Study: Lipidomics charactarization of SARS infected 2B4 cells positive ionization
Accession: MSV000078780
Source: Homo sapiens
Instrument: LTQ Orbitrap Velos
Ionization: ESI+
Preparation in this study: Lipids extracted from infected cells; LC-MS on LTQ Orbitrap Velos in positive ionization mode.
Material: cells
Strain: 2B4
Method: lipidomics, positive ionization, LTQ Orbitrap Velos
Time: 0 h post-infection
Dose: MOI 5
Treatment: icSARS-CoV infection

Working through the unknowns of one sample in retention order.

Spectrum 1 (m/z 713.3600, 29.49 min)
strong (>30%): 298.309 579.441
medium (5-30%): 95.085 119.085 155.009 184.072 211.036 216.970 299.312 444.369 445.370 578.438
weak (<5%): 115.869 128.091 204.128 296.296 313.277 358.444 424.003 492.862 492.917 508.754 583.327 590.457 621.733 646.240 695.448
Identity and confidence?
By mass alone: 119.085 C9H11+, 95.085 C7H11+. No confident formula. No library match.

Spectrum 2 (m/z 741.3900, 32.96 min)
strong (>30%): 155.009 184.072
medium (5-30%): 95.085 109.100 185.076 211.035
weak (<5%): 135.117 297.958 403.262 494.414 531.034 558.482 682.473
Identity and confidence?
By mass alone: 109.100 C8H13+, 95.085 C7H11+. No confident formula. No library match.

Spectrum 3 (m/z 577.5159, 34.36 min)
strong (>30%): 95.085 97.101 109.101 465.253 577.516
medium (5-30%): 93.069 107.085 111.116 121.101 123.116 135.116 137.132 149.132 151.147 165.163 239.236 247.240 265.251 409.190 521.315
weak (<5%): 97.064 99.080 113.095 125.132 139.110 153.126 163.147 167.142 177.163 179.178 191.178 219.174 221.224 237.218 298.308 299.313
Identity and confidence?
Ion formula C37H69O4+; adduct and structure open. Likely class: Glycerolipids. (p = 1.00).
Fragment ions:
- m/z 93.069 C7H9+
- m/z 95.085 C7H11+
- m/z 97.101 C7H13+
- m/z 107.085 C8H11+
- m/z 109.101 C8H13+
- m/z 111.116 C8H15+
- m/z 121.101 C9H13+
- m/z 123.116 C9H15+
- m/z 125.132 C9H17+
- m/z 135.116 C10H15+
- m/z 137.132 C10H17+
- m/z 149.132 C11H17+
- m/z 151.147 C11H19+
- m/z 153.126 C10H17O+
- m/z 163.147 C12H19+
- m/z 165.163 C12H21+
- m/z 221.224 C16H29+
- m/z 239.236 C16H31O+
- m/z 247.240 C18H31+
- m/z 265.251 C18H33O+
- m/z 577.516 C37H69O4+ (precursor)

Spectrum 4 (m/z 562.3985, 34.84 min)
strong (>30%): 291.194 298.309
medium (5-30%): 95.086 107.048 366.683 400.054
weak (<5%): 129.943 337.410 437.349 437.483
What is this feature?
By mass alone: 107.048 C7H7O+. Formula candidates: C33H57NO4P+ 0.14. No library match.

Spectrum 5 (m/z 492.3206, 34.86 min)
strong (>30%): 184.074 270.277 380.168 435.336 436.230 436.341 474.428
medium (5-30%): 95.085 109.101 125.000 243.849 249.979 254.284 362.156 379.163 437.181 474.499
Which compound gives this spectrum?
Best ion formula, uncertain: C28H47NO4P+. This ion alone may not settle the call.

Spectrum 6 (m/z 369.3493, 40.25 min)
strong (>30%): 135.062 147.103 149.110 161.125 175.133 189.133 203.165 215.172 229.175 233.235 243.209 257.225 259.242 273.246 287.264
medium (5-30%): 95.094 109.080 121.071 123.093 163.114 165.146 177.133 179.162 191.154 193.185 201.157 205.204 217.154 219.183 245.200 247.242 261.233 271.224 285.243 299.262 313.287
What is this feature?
Best ion formula, uncertain: C27H45+. Some main peaks are unassigned, so the spectrum may be mixed.

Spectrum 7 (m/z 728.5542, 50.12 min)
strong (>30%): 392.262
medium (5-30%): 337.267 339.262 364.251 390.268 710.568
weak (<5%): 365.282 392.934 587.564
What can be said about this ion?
Best ion formula, uncertain: C41H79NO7P+.

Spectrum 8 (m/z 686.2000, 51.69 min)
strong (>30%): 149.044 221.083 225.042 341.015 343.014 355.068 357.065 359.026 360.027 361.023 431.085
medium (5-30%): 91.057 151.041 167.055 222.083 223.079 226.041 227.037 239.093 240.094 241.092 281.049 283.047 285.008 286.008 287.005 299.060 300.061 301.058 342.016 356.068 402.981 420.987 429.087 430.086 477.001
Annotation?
Likely siloxane background ion. (p = 0.95)

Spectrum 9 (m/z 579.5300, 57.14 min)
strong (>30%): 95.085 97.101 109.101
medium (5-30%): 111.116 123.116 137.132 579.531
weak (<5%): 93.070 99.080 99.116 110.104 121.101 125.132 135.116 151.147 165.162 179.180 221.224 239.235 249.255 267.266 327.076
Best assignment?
Best ion formula, uncertain: C37H71O4+.
Fragment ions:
- m/z 95.085 C7H11+
- m/z 97.101 C7H13+
- m/z 109.101 C8H13+
- m/z 111.116 C8H15+
- m/z 123.116 C9H15+
- m/z 137.132 C10H17+
- m/z 579.531 C37H71O4+ (precursor)

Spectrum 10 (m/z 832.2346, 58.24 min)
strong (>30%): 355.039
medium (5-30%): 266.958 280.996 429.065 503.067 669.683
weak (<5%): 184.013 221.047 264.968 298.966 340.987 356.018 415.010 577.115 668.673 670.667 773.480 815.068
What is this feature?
Likely siloxane background ion. This scan alone may not settle the call. (p = 0.93)

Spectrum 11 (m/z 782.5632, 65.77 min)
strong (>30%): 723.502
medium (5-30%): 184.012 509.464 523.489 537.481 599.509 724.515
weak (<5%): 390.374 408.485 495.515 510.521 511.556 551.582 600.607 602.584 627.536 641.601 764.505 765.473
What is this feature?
Best ion formula, uncertain: C42H82NNaO8P+. This scan alone may not settle the call. Some main peaks are unassigned, so the spectrum may be mixed.

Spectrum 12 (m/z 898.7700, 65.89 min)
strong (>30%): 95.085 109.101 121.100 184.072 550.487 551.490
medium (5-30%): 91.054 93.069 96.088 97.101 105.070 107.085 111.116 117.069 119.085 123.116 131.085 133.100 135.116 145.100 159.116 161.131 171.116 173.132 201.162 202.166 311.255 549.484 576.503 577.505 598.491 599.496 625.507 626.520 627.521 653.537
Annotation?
By mass alone: 173.132 C13H17+, 171.116 C13H15+, 161.131 C12H17+, 159.116 C12H15+, 145.100 C11H13+, 135.116 C10H15+, 133.100 C10H13+, 131.085 C10H11+, 123.116 C9H15+, 121.100 C9H13+, 119.085 C9H11+, 117.069 C9H9+, 111.116 C8H15+, 109.101 C8H13+, 107.085 C8H11+, 105.070 C8H9+, 97.101 C7H13+, 95.085 C7H11+, 93.069 C7H9+, 91.054 C7H7+. Commonly read as 91.054 (benzyl or tropylium), though other structures fit. No confident formula. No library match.
